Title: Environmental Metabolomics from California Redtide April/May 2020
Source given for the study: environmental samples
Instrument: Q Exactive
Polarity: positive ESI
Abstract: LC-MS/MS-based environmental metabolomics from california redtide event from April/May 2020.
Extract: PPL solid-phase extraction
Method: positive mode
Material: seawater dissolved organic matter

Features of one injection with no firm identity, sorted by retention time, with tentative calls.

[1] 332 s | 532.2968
{89.060, 0.11}[C4H9O2+] {101.060, 0.66}[C5H9O2+] {117.055, 1.00}[C5H9O3+] {133.086, 0.07} {161.081, 0.09}[C7H13O4+] {182.154, 0.04}[C11H20NO+]
-> C22H46NO13+; most likely C22H42O13 as [M+NH4]+. No structure assigned. Confidence 0.87.
Structure candidates for C22H42O13 [M+NH4]+, most likely first: COC(=O)COCCOCCOCCOCCOCCOCCOCCOCCOCC(=O)OC (33%); O=C(O)CCOCCOCCOCCOCCOCCOCCOCCOCCOCCC(=O)O (19%); not listed (48%)

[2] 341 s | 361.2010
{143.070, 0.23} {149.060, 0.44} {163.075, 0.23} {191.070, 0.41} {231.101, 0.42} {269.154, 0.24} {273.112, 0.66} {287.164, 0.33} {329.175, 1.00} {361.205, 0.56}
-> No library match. No formula scored well.

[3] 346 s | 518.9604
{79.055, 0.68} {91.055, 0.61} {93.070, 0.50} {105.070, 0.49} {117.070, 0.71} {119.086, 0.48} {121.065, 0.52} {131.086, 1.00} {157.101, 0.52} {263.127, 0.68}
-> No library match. No formula scored well. By mass alone: 131.086 C10H11+, 121.065 C8H9O+, 119.086 C9H11+, 117.070 C9H9+, 105.070 C8H9+, 93.070 C7H9+, 91.055 C7H7+, 79.055 C6H7+.

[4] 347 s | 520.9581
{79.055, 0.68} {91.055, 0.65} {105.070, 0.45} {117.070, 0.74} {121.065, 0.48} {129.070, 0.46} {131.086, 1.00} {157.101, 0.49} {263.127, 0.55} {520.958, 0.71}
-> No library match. No formula scored well. By mass alone: 131.086 C10H11+, 129.070 C10H9+, 121.065 C8H9O+, 117.070 C9H9+, 105.070 C8H9+, 91.055 C7H7+, 79.055 C6H7+.

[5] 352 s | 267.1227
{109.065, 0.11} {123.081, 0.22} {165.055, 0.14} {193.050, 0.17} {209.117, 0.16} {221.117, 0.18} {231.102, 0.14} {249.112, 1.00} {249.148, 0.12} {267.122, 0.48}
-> C14H19O5+; most likely C14H18O5 as [M+H]+. No structure assigned.

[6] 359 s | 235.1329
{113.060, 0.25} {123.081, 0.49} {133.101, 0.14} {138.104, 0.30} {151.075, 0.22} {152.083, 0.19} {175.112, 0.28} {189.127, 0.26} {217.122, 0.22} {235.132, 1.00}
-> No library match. No formula scored well. Precursor loses CH2O2 to 189.127, C2H4O2 to 175.112. By mass alone: 113.060 C6H9O2+.

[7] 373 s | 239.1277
{85.029, 0.21}[C4H5O2+ (C9H14O2 lost)] {107.086, 0.17}[C8H11+ (C5H8O4 lost)] {121.101, 0.37} {123.081, 1.00} {125.096, 0.23}[C8H13O+ (C5H6O3 lost)] {137.096, 0.25} {163.112, 0.30}[C11H15O+ (C2H4O3 lost)] {179.107, 0.22}[C11H15O2+ (C2H4O2 lost)] {221.117, 0.27}[C13H17O3+ (H2O lost)] {239.127, 0.18}[C13H19O4+ precursor]
-> C13H19O4+; most likely C13H18O4 as [M+H]+. No structure assigned. Confidence 0.80.

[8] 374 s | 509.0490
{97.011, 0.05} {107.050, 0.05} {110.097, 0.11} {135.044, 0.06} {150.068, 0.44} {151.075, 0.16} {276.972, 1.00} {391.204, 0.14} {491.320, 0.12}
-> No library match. No formula scored well. By mass alone: 110.097 C7H12N+, 107.050 C7H7O+.

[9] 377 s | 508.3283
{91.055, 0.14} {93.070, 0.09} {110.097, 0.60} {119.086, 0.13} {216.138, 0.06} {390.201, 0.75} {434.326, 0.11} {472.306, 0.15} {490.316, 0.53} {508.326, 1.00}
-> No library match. No formula scored well. By mass alone: 119.086 C9H11+, 110.097 C7H12N+, 93.070 C7H9+, 91.055 C7H7+.

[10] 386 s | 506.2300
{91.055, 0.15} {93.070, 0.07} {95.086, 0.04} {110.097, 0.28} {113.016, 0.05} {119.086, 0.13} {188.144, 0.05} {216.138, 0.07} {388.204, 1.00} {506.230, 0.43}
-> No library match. No formula scored well. By mass alone: 119.086 C9H11+, 110.097 C7H12N+, 93.070 C7H9+, 91.055 C7H7+.

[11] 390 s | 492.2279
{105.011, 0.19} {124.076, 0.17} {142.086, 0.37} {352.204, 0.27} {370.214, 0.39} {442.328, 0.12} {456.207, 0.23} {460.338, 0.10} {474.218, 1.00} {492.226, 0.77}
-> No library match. No formula scored well. By mass alone: 142.086 C7H12NO2+, 124.076 C7H10NO+.

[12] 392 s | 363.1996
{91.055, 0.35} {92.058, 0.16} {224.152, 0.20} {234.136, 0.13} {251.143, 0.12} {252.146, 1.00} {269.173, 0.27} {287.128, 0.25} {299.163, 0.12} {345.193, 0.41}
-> The ion is C20H28NO5+. What was isolated is the M+1 isotope of that ion.

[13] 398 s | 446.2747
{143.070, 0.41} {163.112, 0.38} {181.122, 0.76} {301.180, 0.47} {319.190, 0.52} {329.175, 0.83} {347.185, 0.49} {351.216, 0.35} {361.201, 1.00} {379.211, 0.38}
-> C22H40NO8+; most likely C22H36O8 as [M+NH4]+. No structure assigned.

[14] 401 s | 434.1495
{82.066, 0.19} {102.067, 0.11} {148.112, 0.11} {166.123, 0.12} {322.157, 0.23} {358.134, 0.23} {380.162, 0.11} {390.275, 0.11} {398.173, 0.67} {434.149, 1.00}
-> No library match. No formula scored well. By mass alone: 102.067 C3H8N3O+, 82.066 C5H8N+.

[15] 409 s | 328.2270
{100.112, 1.00}[C6H14N+] {135.080, 0.12}
-> Ion formula probably C21H30NO2+. Confidence 0.90.
Structure candidates for C21H29NO2 [M+H]+, most likely first: COc1ccccc1CCc1ccccc1OCCCCN(C)C (11%); 4-[2-[4-[2-(diethylamino)ethoxy]phenyl]propyl]phenol, CCN(CC)CCOc1ccc(C(C)Cc2ccc(O)cc2)cc1 (10%); 4-[1-[4-[2-(diethylamino)ethoxy]phenyl]propan-2-yl]phenol, CCN(CC)CCOc1ccc(CC(C)c2ccc(O)cc2)cc1 (5%); not listed (74%)

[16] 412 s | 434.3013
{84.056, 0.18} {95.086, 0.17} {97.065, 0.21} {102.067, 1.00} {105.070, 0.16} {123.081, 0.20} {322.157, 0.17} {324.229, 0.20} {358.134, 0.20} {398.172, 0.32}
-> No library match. No formula scored well. By mass alone: 105.070 C8H9+, 102.067 C3H8N3O+, 97.065 C6H9O+, 95.086 C7H11+, 84.056 C3H6N3+.

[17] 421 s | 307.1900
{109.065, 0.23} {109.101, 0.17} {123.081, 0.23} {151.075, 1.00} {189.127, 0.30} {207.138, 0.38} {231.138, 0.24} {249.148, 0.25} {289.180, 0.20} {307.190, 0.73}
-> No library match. No formula scored well. Precursor loses H2O to 289.180. By mass alone: 109.101 C8H13+, 109.065 C7H9O+.

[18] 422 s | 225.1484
{99.045, 0.63}[C5H7O2+ (C8H14O lost)] {107.086, 0.64}[C8H11+ (C5H10O3 lost)] {109.102, 1.00}[C8H13+ (C5H8O3 lost)] {121.101, 0.53} {147.117, 0.60}[C11H15+ (C2H6O3 lost)] {149.096, 0.48}[C10H13O+ (C3H8O2 lost)] {149.133, 0.57}[C11H17+ (C2H4O3 lost)] {165.091, 0.94}[C10H13O2+ (C3H8O lost)] {165.127, 0.71}[C11H17O+ (C2H4O2 lost)] {207.138, 0.49}[C13H19O2+ (H2O lost)]
-> C13H21O3+; most likely C13H20O3 as [M+H]+. No structure assigned. Confidence 0.78.

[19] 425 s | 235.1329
{107.086, 0.12}[C8H11+ (C6H8O3 lost)] {119.086, 0.14}[C9H11+ (C5H8O3 lost)] {133.101, 0.14} {147.117, 0.13}[C11H15+ (C3H4O3 lost)] {151.075, 0.20}[C9H11O2+ (C5H8O lost)] {175.112, 0.26}[C12H15O+ (C2H4O2 lost)] {177.091, 0.54}[C11H13O2+ (C3H6O lost)] {189.127, 0.15}[C13H17O+ (CH2O2 lost)] {217.122, 0.19}[C14H17O2+ (H2O lost)] {235.133, 1.00}[C14H19O3+ precursor]
-> C14H19O3+; most likely C14H18O3 as [M+H]+. No structure assigned. Confidence 0.75.

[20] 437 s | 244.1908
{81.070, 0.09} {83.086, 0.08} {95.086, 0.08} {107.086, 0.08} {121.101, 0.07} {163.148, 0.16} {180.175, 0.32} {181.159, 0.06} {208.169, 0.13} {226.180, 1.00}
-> C13H26NO3+; most likely C13H25NO3 as [M+H]+. No structure assigned.

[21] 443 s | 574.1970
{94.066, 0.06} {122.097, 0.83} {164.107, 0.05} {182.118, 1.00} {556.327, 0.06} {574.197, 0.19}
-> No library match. No formula scored well. By mass alone: 122.097 C8H12N+, 94.066 C6H8N+.

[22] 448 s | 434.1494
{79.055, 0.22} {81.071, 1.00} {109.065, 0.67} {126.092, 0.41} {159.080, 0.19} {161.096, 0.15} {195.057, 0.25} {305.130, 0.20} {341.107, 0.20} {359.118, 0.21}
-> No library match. No formula scored well. Precursor loses C2H5NO2 to 359.118. By mass alone: 126.092 C7H12NO+, 109.065 C7H9O+, 81.071 C6H9+, 79.055 C6H7+.

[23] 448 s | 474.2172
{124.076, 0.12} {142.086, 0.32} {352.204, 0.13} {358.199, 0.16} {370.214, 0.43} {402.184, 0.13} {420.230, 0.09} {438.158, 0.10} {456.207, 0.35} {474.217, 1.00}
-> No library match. No formula scored well. By mass alone: 142.086 C7H12NO2+, 124.076 C7H10NO+.

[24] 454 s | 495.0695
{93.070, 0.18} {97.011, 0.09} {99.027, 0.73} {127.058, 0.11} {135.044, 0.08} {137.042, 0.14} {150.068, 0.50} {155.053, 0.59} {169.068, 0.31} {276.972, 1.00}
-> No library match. No formula scored well. By mass alone: 93.070 C7H9+.

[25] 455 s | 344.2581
{97.065, 0.02}[C6H9O+] {105.070, 0.02}[C8H9+] {109.065, 0.02}[C7H9O+] {109.102, 0.02}[C8H13+] {123.081, 0.05} {214.159, 0.12}[C15H20N+ (C7H14O2 lost)] {229.182, 0.14}[C16H23N+•] {231.180, 0.03} {314.230, 0.03} {344.261, 1.00}[C22H34NO2+ precursor]
-> C22H34NO2+; most likely C22H33NO2 as [M+H]+. No structure assigned. Confidence 0.84.

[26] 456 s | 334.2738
{85.065, 0.02}[C5H9O+] {91.055, 0.44}[C7H7+] {95.086, 0.02}[C7H11+] {97.065, 0.04}[C6H9O+] {107.086, 0.02}[C8H11+] {113.060, 0.02}[C6H9O2+] {123.081, 0.02} {125.060, 0.02}[C7H9O2+] {242.211, 0.26}[C14H28NO2+ (C7H8 lost)] {334.274, 1.00}[C21H36NO2+ precursor]
-> C21H36NO2+; most likely C21H36NO2 as [M]+. No structure assigned. Confidence 0.88.
Structure candidates for C21H36NO2 [M]+, most likely first: C[N+](C)(CCCCCCCCCCCC(=O)O)Cc1ccccc1 (in silico) (19%); benzyl-(2-decoxy-2-oxoethyl)-dimethylazanium, CCCCCCCCCCOC(=O)C[N+](C)(C)Cc1ccccc1 (5%); not listed (76%)

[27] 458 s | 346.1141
{96.045, 0.58}[C5H6NO+] {126.037, 0.34}[C6H8NS+] {128.017, 0.24}[C5H6NOS+] {146.096, 0.57}[C10H12N+] {147.080, 0.73}[C10H11O+ (C5H13NO3S2 lost)] {148.088, 0.47}[C10H12O+•] {164.107, 0.31}[C10H14NO+ (C5H10O3S2 lost)] {178.068, 0.31}[C10H12NS+ (C5H12O4S lost)] {179.052, 0.75}[C10H11OS+ (C5H13NO3S lost)] {196.079, 1.00}[C10H14NOS+ (C5H10O3S lost)]
-> C15H24NO4S2+; most likely C15H23NO4S2 as [M+H]+. No structure assigned. Confidence 0.87.

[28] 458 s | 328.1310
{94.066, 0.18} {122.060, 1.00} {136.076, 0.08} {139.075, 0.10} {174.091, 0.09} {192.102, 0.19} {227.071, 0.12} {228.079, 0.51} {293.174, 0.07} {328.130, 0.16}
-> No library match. No formula scored well. By mass alone: 136.076 C8H10NO+, 122.060 C7H8NO+, 94.066 C6H8N+.

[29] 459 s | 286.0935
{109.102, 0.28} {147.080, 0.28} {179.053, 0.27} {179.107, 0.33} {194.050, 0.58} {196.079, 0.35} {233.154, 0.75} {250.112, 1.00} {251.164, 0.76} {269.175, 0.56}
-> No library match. No formula scored well.

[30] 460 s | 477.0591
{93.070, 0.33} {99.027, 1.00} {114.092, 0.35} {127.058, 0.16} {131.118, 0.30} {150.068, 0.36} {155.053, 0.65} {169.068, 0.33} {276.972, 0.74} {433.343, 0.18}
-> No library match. No formula scored well. By mass alone: 131.118 C6H15N2O+, 114.092 C6H12NO+, 93.070 C7H9+.
